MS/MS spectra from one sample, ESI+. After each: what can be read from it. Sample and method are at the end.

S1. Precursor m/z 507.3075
(107.085 58) <C8H11+> / (109.066 57) <C7H9O+> / (133.100 53) / (135.082 55) <C9H11O+> / (135.116 57) / (137.096 56) <C9H13O+> / (152.034 103) <C7H6NO3+> / (159.117 48) <C12H15+> / (181.056 49) / (195.103 55) <C11H15O3+> / (197.079 62) / (205.125 59) <C13H17O2+> / (209.056 79) / (209.084 52) <C14H11NO+•> / (211.093 57) <C6H15N2O6+> / (227.063 227) / (251.089 67) / (277.143 59) / (302.248 194) / (303.250 78) / (321.136 63) / (321.239 60) <C15H33N2O5+> / (404.273 57) / (432.272 155) <C23H39NNaO5+ (loss of C2H5NO2)> / (450.283 97) <C23H41NNaO6+ (loss of C2H3NO)> / (505.266 52) / (505.316 76) / (507.307 1000) <precursor>
ID: C25H44N2NaO7+; most likely C25H44N2O7 as [M+Na]+. No structure assigned. Class: Carboxylic acids and derivatives. This scan alone may not settle the call. (p = 0.92). Retention 6.1 min.
Possible structures for C25H44N2O7 [M+Na]+ (probability): O=CCCCCCCCCCCCCCCCCC(=O)NC(CCC(=O)NCC(=O)O)C(=O)O 0.39 | none of these 0.61

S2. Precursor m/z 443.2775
(81.071 235) <C6H9+> / (84.046 131) / (95.087 430) <C7H11+> / (97.102 157) <C7H13+> / (107.087 98) <C8H11+> / (109.103 267) <C8H13+> / (119.087 126) <C9H11+> / (120.081 92) <C8H10N+> / (121.065 95) <C8H9O+> / (121.103 103) <C9H13+> / (123.081 96) <C8H11O+> / (123.118 176) <C9H15+> / (130.051 573) <C5H8NO3+> / (133.102 186) <C10H13+> / (135.118 106) <C10H15+> / (137.098 113) <C9H13O+> / (137.133 128) <C10H17+> / (141.067 114) <C6H9N2O2+> / (142.051 1000) <C6H8NO3+> / (159.078 198) <C6H11N2O3+> / (161.133 97) <C12H17+> / (187.073 307) <C7H11N2O4+> / (188.057 372) <C7H10NO5+> / (193.197 153) <C14H25+> / (203.180 516) <C15H23+> / (205.083 793) <C7H13N2O5+> / (221.191 482) <C15H25O+> / (239.202 169) <C15H27O2+>
ID: C22H39N2O7+; most likely C22H38N2O7 as [M+H]+. No structure assigned. Class: Carboxylic acids and derivatives. (p = 0.89). Retention 5.5 min.

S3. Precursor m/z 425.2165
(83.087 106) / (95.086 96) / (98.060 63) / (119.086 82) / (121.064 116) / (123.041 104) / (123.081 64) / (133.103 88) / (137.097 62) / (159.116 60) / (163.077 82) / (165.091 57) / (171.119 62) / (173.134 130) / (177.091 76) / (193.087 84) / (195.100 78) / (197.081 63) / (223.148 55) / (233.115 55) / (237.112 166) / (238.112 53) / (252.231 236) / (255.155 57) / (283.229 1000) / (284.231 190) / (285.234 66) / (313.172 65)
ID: Small ions: 173.134 C13H17+, 171.119 C13H15+, 133.103 C10H13+, 119.086 C9H11+, 95.086 C7H11+. Retention 5.7 min.

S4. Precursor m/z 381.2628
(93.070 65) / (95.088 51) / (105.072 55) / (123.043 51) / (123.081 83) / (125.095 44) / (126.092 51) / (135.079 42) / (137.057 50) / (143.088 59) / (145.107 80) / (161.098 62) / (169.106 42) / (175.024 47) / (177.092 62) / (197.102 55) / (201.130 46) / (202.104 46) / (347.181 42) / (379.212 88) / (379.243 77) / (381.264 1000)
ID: Ion formula probably C22H37O5+. Retention 5.0 min.

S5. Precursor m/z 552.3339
(95.087 26) <C7H11+> / (107.086 23) <C8H11+> / (123.043 70) / (131.051 38) / (137.059 40) / (161.096 27) <C9H14NaO+> / (191.068 33) <C9H12NaO3+> / (237.110 34) <C11H18NaO4+> / (263.128 28) / (265.112 30) / (267.124 26) <C14H19O5+> / (277.136 24) / (281.135 24) <C22H17+> / (291.159 27) <C15H24NaO4+> / (293.141 25) <C16H21O5+> / (309.166 29) / (351.181 23) / (386.272 59) <C24H36NO3+> / (404.280 26) / (516.308 35) / (534.323 365) <C31H45NNaO5+ (loss of H2O)> / (535.327 166) / (536.330 41) / (549.325 44) / (549.366 60) / (550.336 27) / (550.383 26) / (552.333 1000) <precursor>
ID: Ion formula probably C31H47NNaO6+. This scan alone may not settle the call. (p = 0.73). Retention 5.2 min.

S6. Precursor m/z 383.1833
(95.084 49) / (107.087 50) <C8H11+> / (109.064 53) <C5H10NaO+> / (109.101 56) / (121.063 49) <C6H10NaO+> / (123.041 99) / (125.097 64) <C8H13O+> / (133.104 56) / (137.061 115) / (138.066 64) / (139.011 53) / (145.102 43) <C11H13+> / (164.087 60) / (167.071 65) <C9H11O3+> / (183.066 65) <C9H11O4+> / (193.085 71) <C9H14NaO3+> / (243.039 57) / (249.191 57) / (255.121 52) <C11H20NaO5+> / (317.256 45) / (323.180 49) / (363.249 56) / (381.184 47) / (381.258 107) / (383.185 1000) <precursor>
ID: C21H28NaO5+; most likely C21H28O5 as [M+Na]+. No structure assigned. (p = 0.77). Retention 6.1 min.

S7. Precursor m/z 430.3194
(79.058 20) / (81.073 23) / (84.046 298) <C4H6NO+> / (95.087 27) / (97.101 40) <C7H13+> / (102.056 255) <C4H8NO2+> / (107.086 21) / (109.102 43) <C8H13+> / (111.083 23) / (121.104 51) / (122.105 23) / (130.051 1000) <C5H8NO3+> / (131.053 71) / (135.118 56) <C10H15+> / (148.062 894) <C5H10NO4+> / (149.065 44) / (149.134 24) / (265.256 39) / (351.189 22)
ID: [M+H]+ of C23H43NO6; a weak lead is 2-(12-hydroxyoctadecanoylamino)pentanedioic acid, CCCCCCC(O)CCCCCCCCCCC(=O)NC(CCC(=O)O)C(=O)O or something close to it. Class: Carboxylic acids and derivatives. (p = 0.53). Retention 6.2 min.
Possible structures for C23H43NO6 [M+H]+ (probability): 2-(12-hydroxyoctadecanoylamino)pentanedioic acid, CCCCCCC(O)CCCCCCCCCCC(=O)NC(CCC(=O)O)C(=O)O 0.33 | 3-hydroxyoctadecanoyl glutamic acid, CCCCCCCCCCCCCCCC(O)CC(=O)NC(CCC(=O)O)C(=O)O (in silico) 0.06 | none of these 0.61

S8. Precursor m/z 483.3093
(81.071 49) <C6H9+> / (84.046 125) <C4H6NO+> / (95.087 52) <C7H11+> / (109.104 81) / (114.056 70) <C5H8NO2+> / (121.102 79) <C9H13+> / (123.041 80) / (123.117 70) <C9H15+> / (130.051 552) <C5H8NO3+> / (133.100 48) / (135.117 84) <C10H15+> / (141.067 107) <C6H9N2O2+> / (142.051 738) <C6H8NO3+> / (149.133 65) <C11H17+> / (159.077 65) <C6H11N2O3+> / (159.115 65) / (161.131 65) / (181.085 64) / (187.073 492) <C7H11N2O4+> / (188.057 418) <C7H10NO5+> / (189.060 54) / (205.083 1000) <C7H13N2O5+> / (206.085 56) / (237.112 51) / (261.221 135) <C13H29N2O3+> / (279.232 292) / (280.236 52) / (481.286 66)
ID: C25H43N2O7+; most likely C25H42N2O7 as [M+H]+. No structure assigned. Class: Carboxylic acids and derivatives. (p = 0.76). Retention 5.8 min.

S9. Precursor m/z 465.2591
(84.083 51) / (107.087 60) <C8H11+> / (119.085 49) <C9H11+> / (121.103 88) <C9H13+> / (123.042 47) / (133.102 86) <C10H13+> / (147.119 48) <C11H15+> / (161.131 49) / (181.062 54) <C8H9N2O3+> / (182.042 46) <C6H9NNaO4+> / (189.165 45) <C14H21+> / (205.085 55) / (209.056 111) / (227.065 73) <C7H12N2NaO5+> / (235.124 46) / (237.124 44) / (260.199 102) <C15H27NNaO+> / (279.196 120) / (283.232 61) <C20H29N+•> / (295.156 44) / (346.240 45) / (351.181 45) / (362.228 90) / (390.223 109) / (428.291 48) / (463.273 91) / (463.359 91) / (465.260 1000) <precursor>
ID: C22H38N2NaO7+; most likely C22H38N2O7 as [M+Na]+. No structure assigned. Another ion of the same compound would help confirm this. (p = 0.84). Retention 5.5 min.

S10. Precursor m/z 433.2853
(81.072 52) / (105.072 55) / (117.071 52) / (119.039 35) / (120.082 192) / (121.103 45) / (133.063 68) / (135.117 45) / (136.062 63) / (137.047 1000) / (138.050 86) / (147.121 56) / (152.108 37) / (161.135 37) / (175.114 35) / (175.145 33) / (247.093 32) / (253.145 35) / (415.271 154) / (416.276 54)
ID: Small ions: 120.082 C8H10N+, 117.071 C9H9+. Retention 5.5 min.

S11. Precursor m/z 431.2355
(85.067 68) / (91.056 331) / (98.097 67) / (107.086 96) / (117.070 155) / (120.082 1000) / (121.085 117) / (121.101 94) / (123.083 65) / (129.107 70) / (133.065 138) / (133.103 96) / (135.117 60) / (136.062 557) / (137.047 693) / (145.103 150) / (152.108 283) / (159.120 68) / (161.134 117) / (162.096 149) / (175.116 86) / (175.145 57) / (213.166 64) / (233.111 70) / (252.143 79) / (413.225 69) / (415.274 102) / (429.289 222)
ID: Ion formula probably C27H31N2O3+. This scan alone may not settle the call. Retention 5.5 min.

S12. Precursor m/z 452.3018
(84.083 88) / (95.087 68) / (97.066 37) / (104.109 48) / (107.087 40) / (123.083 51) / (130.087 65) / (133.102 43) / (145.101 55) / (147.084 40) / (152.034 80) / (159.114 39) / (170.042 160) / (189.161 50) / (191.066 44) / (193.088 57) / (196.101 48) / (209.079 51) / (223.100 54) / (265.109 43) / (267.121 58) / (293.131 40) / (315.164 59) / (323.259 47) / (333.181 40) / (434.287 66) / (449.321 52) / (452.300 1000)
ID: Ion formula probably C23H43NNaO6+. Another ion of the same compound would help confirm this. Retention 6.2 min.

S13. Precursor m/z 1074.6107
(120.079 49) / (245.132 51) / (325.168 46) / (342.184 105) / (360.198 57) / (374.211 82) / (473.291 54) / (489.252 249) / (507.266 70) / (539.249 60) / (547.283 48) / (588.316 230) / (589.306 75) / (620.344 70) / (657.416 43) / (701.412 154) / (702.418 82) / (703.415 50) / (784.446 55) / (848.441 189) / (897.528 59) / (961.524 244) <C50H73N8O9S+> / (962.539 238) / (963.546 61) / (1010.632 76) / (1011.620 57) / (1047.623 68) / (1074.607 1000) <precursor>
ID: C56H84N9O10S+; most likely C56H83N9O10S as [M+H]+. No structure assigned. Class: Carboxylic acids and derivatives. (p = 0.89). Retention 6.0 min.
Possible structures for C56H83N9O10S [M+H]+ (probability): CCC(C)C1N=C(O)C(CC(C)C)N=C(O)C(CC[S+](C)[O-])N=C(O)C(C(C)CC)N=C(O)C(C(C)C)N=C(O)C(Cc2ccccc2)N=C(O)C(Cc2ccccc2)N=C(O)C2CCCN2C(=O)C2CCCN2C1=O 0.49 | Cyclolinopeptide C, CCC(C)C1NC(=O)C(CC[S+](C)[O-])NC(=O)C(C(C)CC)NC(=O)C(C(C)C)NC(=O)C(Cc2ccccc2)NC(=O)C(Cc2ccccc2)NC(=O)C2CCCN2C(=O)C2CCCN2C(=O)C(C(C)CC)NC1=O 0.18 | none of these 0.33

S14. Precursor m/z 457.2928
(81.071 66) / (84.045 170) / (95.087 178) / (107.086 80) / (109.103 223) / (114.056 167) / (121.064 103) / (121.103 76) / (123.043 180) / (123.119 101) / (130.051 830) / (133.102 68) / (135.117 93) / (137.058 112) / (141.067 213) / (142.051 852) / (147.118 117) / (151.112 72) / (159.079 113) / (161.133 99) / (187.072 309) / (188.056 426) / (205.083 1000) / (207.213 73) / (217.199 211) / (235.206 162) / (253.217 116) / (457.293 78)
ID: Small ions: 147.118 C11H15+, 142.051 C6H8NO3+, 133.102 C10H13+, 130.051 C5H8NO3+, 121.103 C9H13+, 114.056 C5H8NO2+, 109.103 C8H13+, 107.086 C8H11+, 95.087 C7H11+, 84.045 C4H6NO+, 81.071 C6H9+. Retention 5.7 min.

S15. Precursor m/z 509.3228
(98.024 20) <C4H4NO2+> / (105.069 25) / (107.088 16) / (151.076 17) <C9H11O2+> / (152.033 80) <C5H7NNaO3+> / (153.055 21) <C8H9O3+> / (164.032 23) <C6H7NNaO3+> / (170.044 18) <C5H9NNaO4+> / (181.060 23) <C6H10N2NaO3+> / (182.045 39) / (205.085 16) <C10H14NaO3+> / (209.056 65) / (210.038 22) <C7H9NNaO5+> / (227.065 157) <C7H12N2NaO5+> / (235.132 17) / (281.142 15) <C15H21O5+> / (304.262 92) <C18H35NNaO+> / (305.262 28) <C19H33N2O+> / (317.245 16) <C16H33N2O4+> / (406.297 18) / (434.291 63) <C23H41NNaO5+ (loss of C2H5NO2)> / (435.293 29) / (452.301 39) / (491.311 72) <C25H44N2NaO6+ (loss of H2O)> / (493.313 24) / (507.297 25) / (507.332 19) / (509.321 1000) <precursor>
ID: Ion formula probably C25H46N2NaO7+. This scan alone may not settle the call. (p = 0.67). Retention 5.9 min.

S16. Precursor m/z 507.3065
(81.073 75) / (109.065 70) <C7H9O+> / (121.102 50) <C9H13+> / (123.041 60) / (133.097 59) <C5H13N2O2+> / (139.071 70) <C3H11N2O4+> / (152.035 90) <C7H6NO3+> / (164.033 60) <C6H7NNaO3+> / (171.081 59) <C12H11O+> / (173.135 76) / (178.051 60) <C9H8NO3+> / (181.060 59) <C6H10N2NaO3+> / (181.086 59) <C10H13O3+> / (209.055 106) <C7H10N2NaO4+> / (211.096 59) / (223.097 74) / (227.064 261) <C7H12N2NaO5+> / (249.118 51) / (291.124 69) <C14H20NaO5+> / (302.243 87) / (335.222 58) / (411.287 58) / (432.276 183) <C23H39NNaO5+ (loss of C2H5NO2)> / (437.198 52) / (450.285 79) / (489.300 74) <C25H42N2NaO6+ (loss of H2O)> / (505.310 93) / (507.310 1000) <precursor>
ID: C25H44N2NaO7+; most likely C25H44N2O7 as [M+Na]+. No structure assigned. Class: Carboxylic acids and derivatives. This scan alone may not settle the call. (p = 0.85). Retention 5.7 min.
Possible structures for C25H44N2O7 [M+Na]+ (probability): O=CCCCCCCCCCCCCCCCCC(=O)NC(CCC(=O)NCC(=O)O)C(=O)O 0.35 | none of these 0.65

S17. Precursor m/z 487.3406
(76.040 43) <C2H6NO2+> / (84.047 163) / (95.088 42) / (96.046 75) <C5H6NO+> / (102.055 114) <C4H8NO2+> / (111.117 39) / (114.056 90) <C5H8NO2+> / (123.044 41) / (123.117 52) <C9H15+> / (130.051 940) <C5H8NO3+> / (131.055 63) / (133.102 44) <C10H13+> / (141.068 158) <C6H9N2O2+> / (141.128 79) <C9H17O+> / (142.051 821) <C6H8NO3+> / (143.054 87) / (159.076 93) / (187.073 454) <C7H11N2O4+> / (188.057 415) <C7H10NO5+> / (205.083 1000) <C7H13N2O5+> / (206.087 111) / (253.253 42) <C17H33O+> / (281.250 74) <C18H33O2+> / (298.274 53) / (299.259 76) <C18H35O3+> / (364.291 39) / (485.326 57) / (487.340 80) <precursor>
ID: C25H47N2O7+; most likely C25H46N2O7 as [M+H]+. No structure assigned. Class: Carboxylic acids and derivatives. (p = 0.81). Retention 6.0 min.
Possible structures for C25H46N2O7 [M+H]+ (probability): CCCCCCC(O)CCCCCCCCCCC(=O)NC(CCC(=O)NCC(=O)O)C(=O)O (in silico) 0.17 | none of these 0.83

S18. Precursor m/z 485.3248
(76.041 63) <C2H6NO2+> / (84.046 140) <C4H6NO+> / (95.088 59) / (107.087 40) <C8H11+> / (109.102 43) <C8H13+> / (114.057 96) <C5H8NO2+> / (123.043 42) / (130.051 1000) <C5H8NO3+> / (131.053 53) / (135.117 52) <C10H15+> / (141.068 120) <C6H9N2O2+> / (142.051 687) <C6H8NO3+> / (143.053 66) / (149.096 43) <C10H13O+> / (159.080 99) / (187.073 277) <C7H11N2O4+> / (188.055 338) <C7H10NO5+> / (189.056 47) / (193.083 45) <C6H13N2O5+> / (197.082 41) <C10H13O4+> / (205.083 638) <C7H13N2O5+> / (206.084 40) / (209.082 55) <C11H13O4+> / (237.112 66) <C13H17O4+> / (263.239 38) / (267.126 39) / (483.310 43) / (485.318 68)
ID: [M+H]+ of C25H44N2O7; a weak lead is O=CCCCCCCCCCCCCCCCCC(=O)NC(CCC(=O)NCC(=O)O)C(=O)O or something close to it. Class: Carboxylic acids and derivatives. (p = 0.51). Retention 5.6 min.
Possible structures for C25H44N2O7 [M+H]+ (probability): O=CCCCCCCCCCCCCCCCCC(=O)NC(CCC(=O)NCC(=O)O)C(=O)O 0.40 | none of these 0.60

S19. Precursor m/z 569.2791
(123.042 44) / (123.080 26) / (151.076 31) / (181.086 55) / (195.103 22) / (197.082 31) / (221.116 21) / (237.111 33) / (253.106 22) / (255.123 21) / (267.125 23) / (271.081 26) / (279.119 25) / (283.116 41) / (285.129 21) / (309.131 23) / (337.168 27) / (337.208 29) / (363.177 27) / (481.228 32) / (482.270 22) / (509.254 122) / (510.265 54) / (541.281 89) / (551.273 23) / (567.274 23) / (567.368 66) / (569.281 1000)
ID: Mass differences fit H2O to 551.273. Retention 6.0 min.

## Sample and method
Organism or sample type: Ceratotherium simum simum
MS platform: maXis
Study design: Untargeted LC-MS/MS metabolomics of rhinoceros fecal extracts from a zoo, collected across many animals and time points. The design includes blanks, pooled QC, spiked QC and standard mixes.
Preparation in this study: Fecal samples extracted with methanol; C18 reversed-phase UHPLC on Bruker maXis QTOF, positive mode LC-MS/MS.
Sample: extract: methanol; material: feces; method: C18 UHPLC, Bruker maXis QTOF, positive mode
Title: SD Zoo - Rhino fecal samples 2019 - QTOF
Keywords: rhino, transition, fecal metabolome
MassIVE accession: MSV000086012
